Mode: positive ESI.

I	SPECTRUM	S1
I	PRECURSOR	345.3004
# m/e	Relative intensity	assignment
57.072	38
71.089	30
95.085	44	C7H11+
174.989	34
181.016	40
253.254	246	C17H33O+ (C3H8O3 lost)
271.264	75	C17H35O2+ (C3H6O2 lost)
327.290	999	C20H39O3+ (H2O lost)
328.021	46
328.082	218
345.301	384	C20H41O4+ precursor
Ion C20H41O4+, likely [M+H]+ of C20H40O4; structure open. This scan alone may not settle the call. Confidence 0.77. RT = 3.2 min

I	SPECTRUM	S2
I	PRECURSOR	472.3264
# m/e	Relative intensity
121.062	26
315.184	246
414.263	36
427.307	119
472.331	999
Tentative composition C25H46NO7+. This scan alone may not settle the call. RT = 2.4 min

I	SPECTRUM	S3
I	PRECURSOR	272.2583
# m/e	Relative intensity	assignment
98.975	21
100.075	168	C5H10NO+
254.242	133
272.259	999	C16H34NO2+ precursor
Tentatively the lipid SPB 16:1;O2 (C16H33NO2, [M+H]+). Confidence 0.67. RT = 1.1 min

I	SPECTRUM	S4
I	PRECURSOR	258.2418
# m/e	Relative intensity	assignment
57.077	71
72.047	64
88.111	73	C5H14N+
98.977	100
112.920	30
153.947	23
157.017	50
194.100	39
212.243	31
230.248	538	C14H32NO+ (CO lost)
240.234	113	C15H30NO+ (H2O lost)
241.185	44
258.244	999	C15H32NO2+ precursor
Tentative composition C15H32NO2+. Confidence 0.79. RT = 1.3 min

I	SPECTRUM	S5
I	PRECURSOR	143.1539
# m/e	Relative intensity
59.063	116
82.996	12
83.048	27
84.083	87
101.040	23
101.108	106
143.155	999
Tentative composition C8H19N2+. This scan alone may not settle the call. RT = 1.2 min

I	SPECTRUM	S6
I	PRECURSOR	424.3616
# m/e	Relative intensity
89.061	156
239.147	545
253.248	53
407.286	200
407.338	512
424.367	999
Tentative composition C22H50NO6+. This scan alone may not settle the call. RT = 2.3 min

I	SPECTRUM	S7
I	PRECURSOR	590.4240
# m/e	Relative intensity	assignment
102.128	44
121.067	9
133.087	24
149.099	8
165.090	13
177.117	30
247.198	11
291.231	58	C19H31O2+
447.268	40
511.801	12
529.380	24
530.269	16
573.397	245	C31H57O9+ (NH3 lost)
588.554	12
590.424	999	C31H60NO9+ precursor
[M+NH4]+ of C31H56O9; best candidate, uncertain: CCCCCCCCCc1ccc(OCCOCCOCCOCCOCCOCCOCCOCCO)cc1. This scan alone may not settle the call. Confidence 0.56. RT = 1.4 min.
Possible structures for C31H56O9 [M+NH4]+ (probability): CCCCCCCCCc1ccc(OCCOCCOCCOCCOCCOCCOCCOCCO)cc1, p=56% | CCCCC(CCCC)c1ccc(OCCOCCOCCOCCOCCOCCOCCOCCO)cc1, p=3% | not listed, p=41%

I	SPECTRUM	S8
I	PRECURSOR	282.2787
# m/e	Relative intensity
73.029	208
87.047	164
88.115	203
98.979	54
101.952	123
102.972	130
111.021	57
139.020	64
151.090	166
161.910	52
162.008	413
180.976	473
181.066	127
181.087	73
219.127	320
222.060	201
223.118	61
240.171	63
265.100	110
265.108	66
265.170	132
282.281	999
Tentative composition C18H36NO+. RT = 2.7 min

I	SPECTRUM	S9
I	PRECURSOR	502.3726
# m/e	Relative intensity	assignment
88.115	37
147.078	48
247.208	47
359.198	56
485.346	391	C27H49O7+ (NH3 lost)
502.378	999	C27H52NO7+ precursor
Ion C27H52NO7+, likely [M+NH4]+ of C27H48O7; structure open. This scan alone may not settle the call. Confidence 0.84. RT = 1.4 min.
Possible structures for C27H48O7 [M+NH4]+ (probability): CCCCCCC(C)(C)c1ccc(OCCOCCOCCOCCOCCOCCO)cc1, p=11% | CCCCCCCCCc1ccc(OCCOCCOCCOCCOCCOCCO)cc1, p=10% | not listed, p=79%

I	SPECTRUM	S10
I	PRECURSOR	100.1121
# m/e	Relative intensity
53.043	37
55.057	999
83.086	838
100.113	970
The ion is C6H14N+. RT = 1.2 min

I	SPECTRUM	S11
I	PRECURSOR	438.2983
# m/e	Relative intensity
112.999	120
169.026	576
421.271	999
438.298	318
Neutral losses: NH3 to 421.271. Candidate ion formulas, none certain: C21H45NO6P+, score 0.66; C26H41NNaO3+, score 0.09. If C21H45NO6P+: peaks explained: 421.271 C21H42O6P+, 169.026 C4H10O5P+, 112.999 CH6O4P+. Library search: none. RT = 3.2 min

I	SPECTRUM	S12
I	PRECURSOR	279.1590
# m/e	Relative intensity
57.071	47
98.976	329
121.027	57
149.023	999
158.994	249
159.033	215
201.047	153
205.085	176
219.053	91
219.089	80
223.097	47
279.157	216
Probably not a sample metabolite as such: calcium adduct ion, CaC10H27N2O4+. Confidence 0.73. RT = 1.1 min

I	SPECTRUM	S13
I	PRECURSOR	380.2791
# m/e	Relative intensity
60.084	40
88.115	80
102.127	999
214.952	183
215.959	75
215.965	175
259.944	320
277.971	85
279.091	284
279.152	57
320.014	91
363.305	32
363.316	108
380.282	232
Tentative composition C22H38NO4+. This scan alone may not settle the call. RT = 1.1 min

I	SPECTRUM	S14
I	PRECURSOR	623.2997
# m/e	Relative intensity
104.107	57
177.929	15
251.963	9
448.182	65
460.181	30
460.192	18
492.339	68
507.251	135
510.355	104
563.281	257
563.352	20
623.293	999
Neutral losses: C2H4O2 to 563.281. Fragments with one fitting formula: 104.107 C5H14NO+. Commonly read as 104.107 (choline), though other structures fit. No formula scored well. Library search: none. RT = 1.9 min

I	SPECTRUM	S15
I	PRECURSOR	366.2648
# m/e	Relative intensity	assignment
88.074	131
88.113	999	C5H14N+
98.985	48
201.042	173
279.093	360
283.143	61
366.264	257	C21H36NO4+ precursor
Tentative composition C21H36NO4+. This scan alone may not settle the call. Confidence 0.76. RT = 1.1 min

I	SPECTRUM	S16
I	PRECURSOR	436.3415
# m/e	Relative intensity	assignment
149.024	276	C8H5O3+
167.035	36	C8H7O4+
169.908	16
213.931	40
227.951	15
261.146	34
271.976	64
279.157	25
314.979	18
315.977	18
391.283	487	C24H39O4+ (C2H7N lost)
436.342	999	C26H46NO4+ precursor
Tentative composition C26H46NO4+. Class: Benzene and substituted derivatives. This scan alone may not settle the call. Confidence 0.69. RT = 2.9 min

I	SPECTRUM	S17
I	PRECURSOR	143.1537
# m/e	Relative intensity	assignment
59.061	40	C2H7N2+ (C6H12 lost)
59.065	36
59.069	33
84.079	36
84.083	16
101.108	168	C5H13N2+ (C3H6 lost)
102.131	18
125.107	19
143.154	999	C8H19N2+ precursor
Tentative composition C8H19N2+. This scan alone may not settle the call. Confidence 0.77. RT = 2.5 min.
Possible structures for C8H18N2 [M+H]+ (probability): N,N'-di(propan-2-yl)ethene-1,2-diamine, CC(C)NC=CNC(C)C, p=9% | N,N'-di(propan-2-yl)ethanimidamide, CC(=NC(C)C)NC(C)C, p=5% | not listed, p=86%

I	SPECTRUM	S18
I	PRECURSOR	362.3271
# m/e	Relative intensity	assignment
253.252	194	C17H33O+
271.264	52	C17H35O2+ (C3H9NO2 lost)
327.289	999	C20H39O3+ (H2O + NH3 lost)
345.300	586	C20H41O4+ (NH3 lost)
362.326	170	C20H44NO4+ precursor
Likely the lipid MG 17:0 (C20H40O4, [M+NH4]+). Confidence 0.83. RT = 3.2 min

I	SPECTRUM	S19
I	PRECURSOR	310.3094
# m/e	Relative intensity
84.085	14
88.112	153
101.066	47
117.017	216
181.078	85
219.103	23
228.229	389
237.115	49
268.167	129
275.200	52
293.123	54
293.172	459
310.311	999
The ion is C20H40NO+. This scan alone may not settle the call. RT = 3.2 min

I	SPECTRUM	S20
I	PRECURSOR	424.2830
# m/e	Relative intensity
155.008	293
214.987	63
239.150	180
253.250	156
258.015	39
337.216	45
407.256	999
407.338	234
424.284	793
Neutral losses: NH3 to 407.256. Candidate ion formulas, none certain: C22H38N3O5+, score 0.16. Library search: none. RT = 1.7 min

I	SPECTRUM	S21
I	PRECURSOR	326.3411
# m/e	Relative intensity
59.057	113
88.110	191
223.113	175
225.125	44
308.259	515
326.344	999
Tentative composition C21H44NO+. This scan alone may not settle the call. RT = 2.2 min

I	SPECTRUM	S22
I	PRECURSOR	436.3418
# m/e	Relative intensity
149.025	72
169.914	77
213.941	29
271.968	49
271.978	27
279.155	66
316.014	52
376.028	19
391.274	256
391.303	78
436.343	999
Tentative composition C26H46NO4+. RT = 2.3 min

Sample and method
Material: lipid standards
Run type: standard
Method: QTOF positive mode
Title: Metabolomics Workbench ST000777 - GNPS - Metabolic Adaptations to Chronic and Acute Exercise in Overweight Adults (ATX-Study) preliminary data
